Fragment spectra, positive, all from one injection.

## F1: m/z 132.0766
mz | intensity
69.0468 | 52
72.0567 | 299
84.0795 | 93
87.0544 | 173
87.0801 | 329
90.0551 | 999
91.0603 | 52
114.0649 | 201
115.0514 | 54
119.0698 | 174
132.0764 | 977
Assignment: Neutral losses: H2O to 114.0649, CH3NO to 87.0544. C4H10N3O2+; most likely C4H9N3O2 as [M+H]+. No structure assigned. Likely class: Carboxylic acids and derivatives. A better scan would help confirm this. (p = 0.92). Retention time: 15 s.
Possible structures for C4H9N3O2 [M+H]+ (probability): 0.40 Creatine, CN(CC(=O)O)C(=N)N | 0.09 2-carbamimidamidopropanoic acid, CC(NC(=N)N)C(=O)O | 0.03 2-[[(E)-aminomethylideneamino]-methylamino]acetic acid, CN(CC(=O)O)N=CN | 0.48 not listed

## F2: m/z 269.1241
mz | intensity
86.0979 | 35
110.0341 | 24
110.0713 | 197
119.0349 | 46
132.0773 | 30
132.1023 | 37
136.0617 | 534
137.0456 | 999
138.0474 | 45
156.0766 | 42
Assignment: [M+H]+ of C11H16N4O4; a weak lead is N-Acetyl-L-carnosine, CC(=O)NCCC(=O)NC(Cc1cnc[nH]1)C(=O)O or something close to it. Likely class: Peptidomimetics. A better scan would help confirm this. (p = 0.56). Retention time: 19 s.
Possible structures for C11H16N4O4 [M+H]+ (probability): 0.40 N-Acetyl-L-carnosine, CC(=O)NCCC(=O)NC(Cc1cnc[nH]1)C(=O)O | 0.60 not listed

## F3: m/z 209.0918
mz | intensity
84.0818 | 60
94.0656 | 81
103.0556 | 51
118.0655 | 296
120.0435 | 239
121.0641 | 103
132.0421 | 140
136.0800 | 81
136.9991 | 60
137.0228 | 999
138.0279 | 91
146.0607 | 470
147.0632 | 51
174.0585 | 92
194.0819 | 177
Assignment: Assigned ions: 146.0607 C9H8NO+, 137.0228 C7H5O3+, 120.0435 C7H6NO+, 118.0655 C8H8N+. C10H13N2O3+; most likely C10H12N2O3 as [M+H]+. No structure assigned. (p = 0.81). Retention time: 30 s.
Possible structures for C10H12N2O3 [M+H]+ (probability): 0.34 Kynurenine, Nc1ccccc1C(=O)CC(N)C(=O)O | 0.66 not listed

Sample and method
Source given for the study: food metagenome
Mass spectrometer: maXis
Strain: Empire brand, raised without antibiotics
Extract: ethanol-water (19:1)
Method: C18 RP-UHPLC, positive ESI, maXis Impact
Material: ground meat
Data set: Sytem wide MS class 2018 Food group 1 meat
Tags: meat, food, GFOP
MassIVE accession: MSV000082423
